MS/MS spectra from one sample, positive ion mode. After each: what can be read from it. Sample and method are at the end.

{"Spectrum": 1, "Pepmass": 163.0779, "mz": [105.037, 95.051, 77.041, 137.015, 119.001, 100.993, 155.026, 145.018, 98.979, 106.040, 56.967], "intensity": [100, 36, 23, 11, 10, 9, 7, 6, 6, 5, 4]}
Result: The ion is C10H11O2+. Much of the strong signal is not assigned to this ion. tR 3.8 min.

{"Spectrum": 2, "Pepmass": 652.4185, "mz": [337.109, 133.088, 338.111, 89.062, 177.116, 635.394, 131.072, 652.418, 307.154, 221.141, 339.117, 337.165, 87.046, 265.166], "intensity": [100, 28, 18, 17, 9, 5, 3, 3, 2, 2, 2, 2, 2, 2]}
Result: Tentative composition C28H62NO15+. tR 3.5 min.

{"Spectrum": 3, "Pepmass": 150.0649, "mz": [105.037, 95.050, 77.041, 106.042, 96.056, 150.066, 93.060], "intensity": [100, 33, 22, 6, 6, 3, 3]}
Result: Tentative composition C7H8N3O+. A better scan would help confirm this. Much of the strong signal is not assigned to this ion. tR 2.8 min.

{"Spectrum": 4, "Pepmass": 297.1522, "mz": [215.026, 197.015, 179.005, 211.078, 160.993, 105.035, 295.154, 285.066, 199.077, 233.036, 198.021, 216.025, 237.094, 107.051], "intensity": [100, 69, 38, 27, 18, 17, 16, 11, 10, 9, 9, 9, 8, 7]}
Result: The ion is C19H21O3+. A better scan would help confirm this. Much of the strong signal is not assigned to this ion. tR 3.9 min.

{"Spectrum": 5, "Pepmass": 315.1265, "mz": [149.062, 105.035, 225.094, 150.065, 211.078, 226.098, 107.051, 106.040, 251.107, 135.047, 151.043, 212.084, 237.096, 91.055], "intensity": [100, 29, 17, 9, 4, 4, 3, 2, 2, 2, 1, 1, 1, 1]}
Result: Tentative composition C18H19O5+. Much of the strong signal is not assigned to this ion. tR 3.1 min.

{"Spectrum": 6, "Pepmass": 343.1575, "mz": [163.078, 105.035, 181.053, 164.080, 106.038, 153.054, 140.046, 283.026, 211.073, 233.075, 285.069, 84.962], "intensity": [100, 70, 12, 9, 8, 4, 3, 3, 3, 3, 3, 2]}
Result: [M+H]+ of C20H22O5; best candidate, uncertain: Di(propylene glycol) dibenzoate, CC(COCC(C)OC(=O)c1ccccc1)OC(=O)c1ccccc1. tR 2.8 min.
Peak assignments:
- 163.078: C10H11O2+
- 105.035: C7H5O+
Candidates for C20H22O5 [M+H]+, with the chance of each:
- Di(propylene glycol) dibenzoate, CC(COCC(C)OC(=O)c1ccccc1)OC(=O)c1ccccc1 60%
- 2-(2-benzoyloxypropoxy)propyl benzoate, CC(COC(=O)c1ccccc1)OCC(C)OC(=O)c1ccccc1 11%
- 3-(3-benzoyloxypropoxy)propyl benzoate, O=C(OCCCOCCCOC(=O)c1ccccc1)c1ccccc1 10%
- 2-(1-benzoyloxypropan-2-yloxy)propyl benzoate, CC(COC(=O)c1ccccc1)OC(C)COC(=O)c1ccccc1 9%
- something else 10%

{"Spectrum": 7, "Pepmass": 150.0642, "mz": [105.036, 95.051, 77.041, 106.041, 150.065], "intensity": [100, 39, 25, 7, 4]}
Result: Tentative composition C9H9O2+. The selected precursor is its M+1 isotope peak. tR 2.7 min.

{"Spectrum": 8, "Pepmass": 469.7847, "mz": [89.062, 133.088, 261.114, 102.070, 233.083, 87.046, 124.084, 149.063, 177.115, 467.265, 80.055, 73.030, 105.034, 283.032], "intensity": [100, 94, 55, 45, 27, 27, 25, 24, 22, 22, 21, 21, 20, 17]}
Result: By mass alone: 89.062 C4H9O2+, 87.046 C4H7O2+, 73.030 C3H5O2+. tR 3.9 min.

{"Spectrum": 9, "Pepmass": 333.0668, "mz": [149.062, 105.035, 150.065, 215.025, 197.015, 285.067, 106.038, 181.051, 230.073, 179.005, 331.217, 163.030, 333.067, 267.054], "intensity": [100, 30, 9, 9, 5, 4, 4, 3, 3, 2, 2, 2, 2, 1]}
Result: [M+Na]+ of C12H14N4O4S; best candidate, uncertain: Sulfadimethoxine, COc1cc(NS(=O)(=O)c2ccc(N)cc2)nc(OC)n1. Another ion of the same compound would help confirm this. tR 3.9 min.

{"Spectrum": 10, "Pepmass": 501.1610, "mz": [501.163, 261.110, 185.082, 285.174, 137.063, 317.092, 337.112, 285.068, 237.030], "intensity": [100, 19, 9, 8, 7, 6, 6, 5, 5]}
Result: Tentatively Kelampayoside A, COc1cc(OC2OC(COC3OCC(O)(CO)C3O)C(O)C(O)C2O)cc(OC)c1OC or a related isomer (C20H30O13, [M+Na]+). A better scan would help confirm this. tR 2.4 min.
Peak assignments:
- 501.163: precursor
- 185.082: C9H13O4+

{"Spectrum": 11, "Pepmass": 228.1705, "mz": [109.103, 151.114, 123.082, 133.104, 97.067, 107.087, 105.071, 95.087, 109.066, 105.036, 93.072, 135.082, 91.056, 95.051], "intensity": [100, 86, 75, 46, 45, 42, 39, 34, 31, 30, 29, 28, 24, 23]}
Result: Likely formula C13H22O3 ([M+H]+, ion C13H23O3+). The selected precursor is its M+1 isotope peak. tR 3.4 min.

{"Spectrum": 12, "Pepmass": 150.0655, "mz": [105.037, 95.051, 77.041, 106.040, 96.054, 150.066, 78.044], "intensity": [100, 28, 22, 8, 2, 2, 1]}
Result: Tentative composition C7H8N3O+. A better scan would help confirm this. Much of the strong signal is not assigned to this ion. tR 3.7 min.

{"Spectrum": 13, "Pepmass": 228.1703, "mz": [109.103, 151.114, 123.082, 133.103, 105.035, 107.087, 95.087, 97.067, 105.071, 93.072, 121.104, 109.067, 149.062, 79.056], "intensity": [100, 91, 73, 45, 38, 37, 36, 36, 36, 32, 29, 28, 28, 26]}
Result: Likely formula C13H22O3 ([M+H]+, ion C13H23O3+). The selected precursor is its M+1 isotope peak. tR 3.4 min.

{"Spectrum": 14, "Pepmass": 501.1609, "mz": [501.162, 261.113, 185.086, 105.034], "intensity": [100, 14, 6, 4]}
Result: Tentatively Kelampayoside A, COc1cc(OC2OC(COC3OCC(O)(CO)C3O)C(O)C(O)C2O)cc(OC)c1OC or a related isomer (C20H30O13, [M+Na]+). A better scan would help confirm this. tR 2.4 min.
Peak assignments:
- 501.162: precursor
- 105.034: C7H5O+

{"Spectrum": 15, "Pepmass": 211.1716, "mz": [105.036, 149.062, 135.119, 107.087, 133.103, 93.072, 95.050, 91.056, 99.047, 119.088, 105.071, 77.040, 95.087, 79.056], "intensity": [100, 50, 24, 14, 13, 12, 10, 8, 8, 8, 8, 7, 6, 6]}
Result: The ion is C13H23O2+. A better scan would help confirm this. Much of the strong signal is not assigned to this ion. tR 4.4 min.

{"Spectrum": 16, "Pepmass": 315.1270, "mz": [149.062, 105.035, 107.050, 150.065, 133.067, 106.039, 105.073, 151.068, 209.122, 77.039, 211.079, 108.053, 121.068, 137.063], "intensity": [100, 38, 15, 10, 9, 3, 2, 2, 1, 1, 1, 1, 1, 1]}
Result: Tentative composition C18H19O5+. Much of the strong signal is not assigned to this ion. tR 4.1 min.

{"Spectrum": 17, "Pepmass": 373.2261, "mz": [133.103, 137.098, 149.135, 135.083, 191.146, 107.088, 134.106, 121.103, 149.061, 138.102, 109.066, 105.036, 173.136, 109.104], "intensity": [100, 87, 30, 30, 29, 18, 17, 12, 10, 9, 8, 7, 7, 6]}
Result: The ion is C19H33O7+. A better scan would help confirm this. Much of the strong signal is not assigned to this ion. tR 3.4 min.

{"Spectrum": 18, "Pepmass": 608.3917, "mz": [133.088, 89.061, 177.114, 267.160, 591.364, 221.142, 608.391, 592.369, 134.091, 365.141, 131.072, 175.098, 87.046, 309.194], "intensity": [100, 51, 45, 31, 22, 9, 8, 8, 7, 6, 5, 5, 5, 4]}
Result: Tentative composition C26H58NO14+. A better scan would help confirm this. tR 3.4 min.
Peak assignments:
- 608.391: precursor
- 591.364: C26H55O14+ loss of NH3
- 267.160: C15H23O4+
- 175.098: C8H15O4+
- 133.088: C6H13O3+
- 89.061: C4H9O2+
- 87.046: C4H7O2+

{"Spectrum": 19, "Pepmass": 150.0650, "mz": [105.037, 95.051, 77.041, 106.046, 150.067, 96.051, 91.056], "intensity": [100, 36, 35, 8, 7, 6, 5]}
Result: Likely formula C7H7N3O ([M+H]+, ion C7H8N3O+). Much of the strong signal is not assigned to this ion. tR 3.5 min.

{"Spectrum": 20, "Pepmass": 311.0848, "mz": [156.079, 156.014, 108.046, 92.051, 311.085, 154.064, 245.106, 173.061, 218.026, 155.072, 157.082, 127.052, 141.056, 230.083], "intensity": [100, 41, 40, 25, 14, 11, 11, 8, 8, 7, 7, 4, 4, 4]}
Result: [M+H]+ of C12H14N4O4S; best candidate, uncertain: Sulfadimethoxine, COc1cc(NS(=O)(=O)c2ccc(N)cc2)nc(OC)n1. A better scan would help confirm this. tR 3.9 min.
Peak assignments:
- 245.106: C12H13N4O2+ loss of H2O2S
- 155.072: C8H11O3+
- 141.056: C7H9O3+
- 127.052: C5H7N2O2+
Candidates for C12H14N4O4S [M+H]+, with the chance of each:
- Sulfadimethoxine, COc1cc(NS(=O)(=O)c2ccc(N)cc2)nc(OC)n1 61%
- sulphamoprine, COc1cc(OC)nc(NS(=O)(=O)c2ccc(N)cc2)n1 7%
- Sulfadoxine, COc1ncnc(NS(=O)(=O)c2ccc(N)cc2)c1OC 4%
- something else 28%

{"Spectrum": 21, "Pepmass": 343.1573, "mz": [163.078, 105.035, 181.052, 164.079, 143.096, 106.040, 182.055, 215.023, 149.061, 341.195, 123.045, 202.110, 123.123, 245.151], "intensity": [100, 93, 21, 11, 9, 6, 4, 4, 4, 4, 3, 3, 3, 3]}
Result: The ion is C20H23O5+. A better scan would help confirm this. tR 2.9 min.
Peak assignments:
- 181.052: C9H9O4+
- 105.035: C7H5O+

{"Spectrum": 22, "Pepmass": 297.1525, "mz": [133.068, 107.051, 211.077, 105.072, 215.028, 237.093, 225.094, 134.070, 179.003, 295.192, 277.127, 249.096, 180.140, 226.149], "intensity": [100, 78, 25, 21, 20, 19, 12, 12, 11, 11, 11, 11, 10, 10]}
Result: The ion is C19H21O3+. A better scan would help confirm this. Much of the strong signal is not assigned to this ion. tR 4.1 min.

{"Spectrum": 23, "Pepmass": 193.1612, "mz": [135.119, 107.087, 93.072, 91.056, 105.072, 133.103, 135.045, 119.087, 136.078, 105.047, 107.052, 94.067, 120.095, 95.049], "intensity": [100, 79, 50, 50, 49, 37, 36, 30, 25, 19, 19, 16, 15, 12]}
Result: The ion is C13H21O+. A better scan would help confirm this. tR 4.4 min.
Peak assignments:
- 135.119: C10H15+ loss of C3H6O
- 133.103: C10H13+ loss of C3H8O
- 119.087: C9H11+ loss of C4H10O
- 107.087: C8H11+ loss of C5H10O
- 105.072: C8H9+ loss of C5H12O
- 95.049: C6H7O+ loss of C7H14
- 93.072: C7H9+
- 91.056: C7H7+

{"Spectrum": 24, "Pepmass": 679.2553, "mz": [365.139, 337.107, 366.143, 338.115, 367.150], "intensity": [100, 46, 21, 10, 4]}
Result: Tentative formulas, best first: C40H39O10+, score 0.13. tR 2.3 min.

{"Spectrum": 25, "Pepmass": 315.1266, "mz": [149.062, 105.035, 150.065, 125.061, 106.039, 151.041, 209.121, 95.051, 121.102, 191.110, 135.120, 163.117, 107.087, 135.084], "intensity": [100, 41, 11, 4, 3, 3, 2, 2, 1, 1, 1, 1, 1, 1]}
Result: Likely Diethylene glycol dibenzoate, O=C(OCCOCCOC(=O)c1ccccc1)c1ccccc1 or a close isomer (C18H18O5, [M+H]+). tR 4.3 min.
Peak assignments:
- 149.062: C9H9O2+
- 105.035: C7H5O+
Candidates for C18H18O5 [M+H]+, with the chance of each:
- Diethylene glycol dibenzoate, O=C(OCCOCCOC(=O)c1ccccc1)c1ccccc1 48%
- something else 52%

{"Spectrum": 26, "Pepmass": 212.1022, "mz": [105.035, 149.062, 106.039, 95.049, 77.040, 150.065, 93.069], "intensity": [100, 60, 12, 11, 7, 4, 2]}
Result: [M+H]+ of C11H14O4; best candidate, uncertain: 2-(2-Hydroxyethoxy)ethyl benzoate, O=C(OCCOCCO)c1ccccc1. The selected precursor is its M+1 isotope peak. tR 2.4 min.

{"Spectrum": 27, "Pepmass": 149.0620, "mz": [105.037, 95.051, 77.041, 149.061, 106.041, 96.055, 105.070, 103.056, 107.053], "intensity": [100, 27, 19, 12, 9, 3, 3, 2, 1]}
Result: By mass alone: 95.051 C6H7O+. Tentative formulas, best first: C6H13O2S+, score 0.22. tR 4.0 min.

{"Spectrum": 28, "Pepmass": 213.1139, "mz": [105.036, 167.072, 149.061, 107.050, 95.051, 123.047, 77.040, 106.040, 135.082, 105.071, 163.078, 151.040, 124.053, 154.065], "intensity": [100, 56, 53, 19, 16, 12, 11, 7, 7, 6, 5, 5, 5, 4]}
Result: Likely formula C11H16O4 ([M+H]+, ion C11H17O4+). tR 2.5 min.
Peak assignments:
- 167.072: C9H11O3+ loss of C2H6O
- 151.040: C8H7O3+ loss of C3H10O
- 149.061: C9H9O2+ loss of C2H8O2
- 135.082: C9H11O+ loss of C2H6O3
- 107.050: C7H7O+
- 105.071: C8H9+
- 105.036: C7H5O+
- 95.051: C6H7O+
- 77.040: C6H5+
Candidates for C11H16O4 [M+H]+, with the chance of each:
- 4-(3-hydroxypropyl)-2,6-dimethoxyphenol, COc1cc(CCCO)cc(OC)c1O 11%
- 2-[2-hydroxyethoxy(phenyl)methoxy]ethanol, OCCOC(OCCO)c1ccccc1 4%
- something else 85%

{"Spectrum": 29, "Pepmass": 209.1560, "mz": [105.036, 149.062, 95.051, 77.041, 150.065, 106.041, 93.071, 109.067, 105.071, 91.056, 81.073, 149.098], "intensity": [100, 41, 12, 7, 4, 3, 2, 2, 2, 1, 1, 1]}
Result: Tentative composition C13H21O2+. A better scan would help confirm this. Much of the strong signal is not assigned to this ion. tR 4.3 min.

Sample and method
Species: Homo sapiens
MS platform: maXis
Preparation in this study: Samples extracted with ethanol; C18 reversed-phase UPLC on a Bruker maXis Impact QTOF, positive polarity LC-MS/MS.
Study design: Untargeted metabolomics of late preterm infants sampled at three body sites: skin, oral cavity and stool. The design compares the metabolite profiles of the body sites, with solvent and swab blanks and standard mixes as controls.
Material: oral cavity swab
Clinical group: healthy late preterm infant
Method: C18 RP-UPLC maXis Impact positive mode
Repository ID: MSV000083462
